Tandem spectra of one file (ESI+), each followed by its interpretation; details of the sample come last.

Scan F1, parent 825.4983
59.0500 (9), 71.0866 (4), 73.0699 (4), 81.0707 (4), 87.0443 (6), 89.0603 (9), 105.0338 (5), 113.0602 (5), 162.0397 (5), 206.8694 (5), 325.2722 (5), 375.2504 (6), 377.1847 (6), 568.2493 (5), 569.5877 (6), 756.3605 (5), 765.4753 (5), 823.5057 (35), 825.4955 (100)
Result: By mass alone: 89.0603 C4H9O2+, 87.0443 C4H7O2+, 59.0500 C3H7O+. Often a marker: 89.0603 (polyethylene glycol unit); isomers are possible. RT = 1039 s

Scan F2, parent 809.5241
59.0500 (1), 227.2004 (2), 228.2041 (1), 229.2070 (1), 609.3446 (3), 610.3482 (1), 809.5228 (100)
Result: Best ion formula, uncertain: C39H78NaO15+. This ion alone may not settle the call. RT = 1041 s

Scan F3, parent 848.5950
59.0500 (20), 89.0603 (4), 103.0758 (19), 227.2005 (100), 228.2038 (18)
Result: [M+NH4]+ of C41H82O16; probably CCCCCCCCCCCC(=O)OCCOCCOCCOCCOCCOCCOCCOCCOCCOCCOCCOCCOCCOCCOC or a near isomer. RT = 1042 s.
Structure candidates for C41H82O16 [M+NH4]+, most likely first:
CCCCCCCCCCCC(=O)OCCOCCOCCOCCOCCOCCOCCOCCOCCOCCOCCOCCOCCOCCOC (0.73)
other (0.27)

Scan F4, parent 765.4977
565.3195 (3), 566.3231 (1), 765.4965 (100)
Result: [M+Na]+ of C37H74O14; a weak lead is CCCCCCCCCCCC(=O)OCCOCCOCCOCCOCCOCCOCCOCCOCCOCCOCCOCCOC or something close to it. This ion alone may not settle the call. RT = 1042 s

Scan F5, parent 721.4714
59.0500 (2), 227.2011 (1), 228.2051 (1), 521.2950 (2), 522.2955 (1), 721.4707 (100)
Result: [M+Na]+ of C35H70O13; a weak lead is CCCCCCCCCCCC(=O)OCCOCCOCCOCCOCCOCCOCCOCCOCCOCCOCCOC or something close to it. This ion alone may not settle the call. RT = 1044 s

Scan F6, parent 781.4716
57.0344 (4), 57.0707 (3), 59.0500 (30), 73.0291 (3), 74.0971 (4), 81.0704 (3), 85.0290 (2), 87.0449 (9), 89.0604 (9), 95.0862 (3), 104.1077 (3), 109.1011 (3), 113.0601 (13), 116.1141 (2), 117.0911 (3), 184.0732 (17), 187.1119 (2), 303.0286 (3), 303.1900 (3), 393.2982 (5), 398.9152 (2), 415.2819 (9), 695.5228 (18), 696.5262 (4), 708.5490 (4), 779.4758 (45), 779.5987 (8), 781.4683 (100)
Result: By mass alone: 89.0604 C4H9O2+, 87.0449 C4H7O2+, 59.0500 C3H7O+. Often a marker: 89.0604 (polyethylene glycol unit); isomers are possible. RT = 1044 s

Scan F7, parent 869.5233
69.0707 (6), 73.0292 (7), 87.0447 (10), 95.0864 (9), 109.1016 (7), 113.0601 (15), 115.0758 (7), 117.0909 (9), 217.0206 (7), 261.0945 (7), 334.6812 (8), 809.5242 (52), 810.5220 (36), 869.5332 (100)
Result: By mass alone: 109.1016 C8H13+, 95.0864 C7H11+, 87.0447 C4H7O2+. RT = 1045 s

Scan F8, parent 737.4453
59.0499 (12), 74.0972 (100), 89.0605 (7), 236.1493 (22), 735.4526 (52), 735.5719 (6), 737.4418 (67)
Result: By mass alone: 89.0605 C4H9O2+, 74.0972 C4H12N+, 59.0499 C3H7O+. RT = 1048 s

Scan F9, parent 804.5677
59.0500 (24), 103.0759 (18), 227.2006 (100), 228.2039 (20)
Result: Assigned ions: 227.2006 C14H27O2+, 103.0759 C5H11O2+, 59.0500 C3H7O+. [M+NH4]+ of C39H78O15; a weak lead is CCCCCCCCCCCC(=O)OCCOCCOCCOCCOCCOCCOCCOCCOCCOCCOCCOCCOCCOC or something close to it. RT = 1050 s.
Structure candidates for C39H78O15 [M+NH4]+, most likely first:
CCCCCCCCCCCC(=O)OCCOCCOCCOCCOCCOCCOCCOCCOCCOCCOCCOCCOCCOC (0.70)
other (0.30)

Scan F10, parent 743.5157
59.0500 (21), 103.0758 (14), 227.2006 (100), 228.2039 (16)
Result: Main product ions: 227.2006 C14H27O2+, 103.0758 C5H11O2+, 59.0500 C3H7O+. [M+H]+ of C37H74O14; a weak lead is CCCCCCCCCCCC(=O)OCCOCCOCCOCCOCCOCCOCCOCCOCCOCCOCCOCCOC or something close to it. RT = 1051 s.
Structure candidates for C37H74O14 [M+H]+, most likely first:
CCCCCCCCCCCC(=O)OCCOCCOCCOCCOCCOCCOCCOCCOCCOCCOCCOCCOC (0.62)
other (0.38)

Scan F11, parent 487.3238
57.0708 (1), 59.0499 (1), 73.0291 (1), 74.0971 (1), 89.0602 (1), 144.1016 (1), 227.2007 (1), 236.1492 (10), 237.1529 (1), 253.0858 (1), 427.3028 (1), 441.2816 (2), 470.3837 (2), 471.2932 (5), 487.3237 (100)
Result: Mass differences fit C2H4O2 to 427.3028. By mass alone: 74.0971 C4H12N+, 73.0291 C3H5O2+, 59.0499 C3H7O+. RT = 1051 s

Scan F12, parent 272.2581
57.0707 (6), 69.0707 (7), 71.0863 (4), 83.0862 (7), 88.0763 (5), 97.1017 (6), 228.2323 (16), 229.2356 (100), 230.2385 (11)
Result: Best ion formula, uncertain: C16H34NO2+. Much of the strong signal is not assigned to this ion. RT = 1054 s

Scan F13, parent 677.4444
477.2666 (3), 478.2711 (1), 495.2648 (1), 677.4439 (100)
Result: [M+Na]+ of C33H66O12; a weak lead is CCCCCCCCCCCC(=O)OCCOCCOCCOCCOCCOCCOCCOCCOCCOCCOC or something close to it. Class: Fatty Acyls. This ion alone may not settle the call. RT = 1056 s

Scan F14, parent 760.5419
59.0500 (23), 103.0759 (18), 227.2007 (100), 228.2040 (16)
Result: [M+NH4]+ of C37H74O14; a weak lead is CCCCCCCCCCCC(=O)OCCOCCOCCOCCOCCOCCOCCOCCOCCOCCOCCOCCOC or something close to it. RT = 1057 s.
Structure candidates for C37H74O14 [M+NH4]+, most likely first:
CCCCCCCCCCCC(=O)OCCOCCOCCOCCOCCOCCOCCOCCOCCOCCOCCOCCOC (0.59)
other (0.41)

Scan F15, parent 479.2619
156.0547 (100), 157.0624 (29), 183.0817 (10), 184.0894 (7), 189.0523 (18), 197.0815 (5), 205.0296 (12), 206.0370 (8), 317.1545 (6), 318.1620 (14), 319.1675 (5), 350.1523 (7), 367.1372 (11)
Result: Best ion formula, uncertain: C25H44NaO3S2+. RT = 1058 s

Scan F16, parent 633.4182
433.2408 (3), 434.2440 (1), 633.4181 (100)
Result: [M+Na]+ of C31H62O11; a weak lead is CCCCCCCCCCCC(=O)OCCOCCOCCOCCOCCOCCOCCOCCOCCOC or something close to it. This ion alone may not settle the call. RT = 1058 s

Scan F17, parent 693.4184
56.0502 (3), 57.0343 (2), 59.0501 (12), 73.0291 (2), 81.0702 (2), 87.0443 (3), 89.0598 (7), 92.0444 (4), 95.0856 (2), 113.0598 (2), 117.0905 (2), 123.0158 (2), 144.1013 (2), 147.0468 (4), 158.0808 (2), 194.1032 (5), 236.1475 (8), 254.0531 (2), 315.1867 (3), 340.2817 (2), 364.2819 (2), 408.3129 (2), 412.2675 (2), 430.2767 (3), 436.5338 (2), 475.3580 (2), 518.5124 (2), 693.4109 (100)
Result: By mass alone: 89.0598 C4H9O2+, 87.0443 C4H7O2+, 59.0501 C3H7O+. Often a marker: 89.0598 (polyethylene glycol unit); isomers are possible. RT = 1058 s

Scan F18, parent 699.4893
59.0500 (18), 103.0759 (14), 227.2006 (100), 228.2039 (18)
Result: [M+H]+ of C35H70O13; a weak lead is CCCCCCCCCCCC(=O)OCCOCCOCCOCCOCCOCCOCCOCCOCCOCCOCCOC or something close to it. RT = 1058 s.
Structure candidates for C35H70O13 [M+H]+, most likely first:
CCCCCCCCCCCC(=O)OCCOCCOCCOCCOCCOCCOCCOCCOCCOCCOCCOC (0.68)
other (0.32)

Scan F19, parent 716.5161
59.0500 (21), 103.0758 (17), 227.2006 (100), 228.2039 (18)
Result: [M+NH4]+ of C35H70O13; a weak lead is CCCCCCCCCCCC(=O)OCCOCCOCCOCCOCCOCCOCCOCCOCCOCCOCCOC or something close to it. RT = 1059 s.
Structure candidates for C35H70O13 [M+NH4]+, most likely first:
CCCCCCCCCCCC(=O)OCCOCCOCCOCCOCCOCCOCCOCCOCCOCCOCCOC (0.51)
other (0.49)

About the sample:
Organism: Theonella swinhoei
Acquired on: Q Exactive
Study design: Extracts of whole Theonella swinhoei (yellow chemotype) sponge were compared with two Entotheonella-enriched cell fractions obtained by differential centrifugation. The aim is to link the sponge's polyketides and modified peptides to the Entotheonella symbiont.
Strain: yellow chemotype
Title: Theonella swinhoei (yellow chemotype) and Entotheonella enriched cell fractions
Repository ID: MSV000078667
